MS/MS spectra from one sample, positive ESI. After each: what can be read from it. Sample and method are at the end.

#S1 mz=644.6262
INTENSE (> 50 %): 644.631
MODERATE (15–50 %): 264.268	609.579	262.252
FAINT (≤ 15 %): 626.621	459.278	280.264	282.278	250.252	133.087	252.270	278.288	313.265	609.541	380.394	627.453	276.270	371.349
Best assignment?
A weak lead: Cer 43:2;O2, C43H83NO3, [M+H-H2O]+. Confidence 0.69. Eluted at 8.7 min.
Fragment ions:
250.252: C17H32N+
252.270: C17H34N+
262.252: C18H32N+
264.268: C18H34N+
276.270: C19H34N+
280.264: C18H34NO+
282.278: C18H36NO+
626.621: C43H80NO+
644.631: C43H82NO2+ precursor

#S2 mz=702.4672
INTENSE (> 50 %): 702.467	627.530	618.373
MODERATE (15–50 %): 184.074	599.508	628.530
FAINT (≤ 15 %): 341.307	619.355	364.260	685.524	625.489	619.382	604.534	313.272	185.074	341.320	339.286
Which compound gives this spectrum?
Tentative composition C37H69NO9P+. Class: Glycerophospholipids. Confidence 0.79. Eluted at 8.7 min.
Fragment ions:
313.272: C19H37O3+
364.260: C18H39NO4P+
618.373: C31H57NO9P+
702.467: C37H69NO9P+ precursor

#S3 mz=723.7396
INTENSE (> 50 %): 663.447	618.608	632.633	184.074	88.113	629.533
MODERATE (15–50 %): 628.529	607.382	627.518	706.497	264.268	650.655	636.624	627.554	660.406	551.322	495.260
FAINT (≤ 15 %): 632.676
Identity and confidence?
Losses from the precursor: C3H9NO2 to 632.676. By mass alone: 88.113 C5H14N+. Eluted at 8.7 min.

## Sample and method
Organism or sample type: Mus musculus
Run details: enos background: +/+; health: control; material: kidney; genotype: db/m
Project: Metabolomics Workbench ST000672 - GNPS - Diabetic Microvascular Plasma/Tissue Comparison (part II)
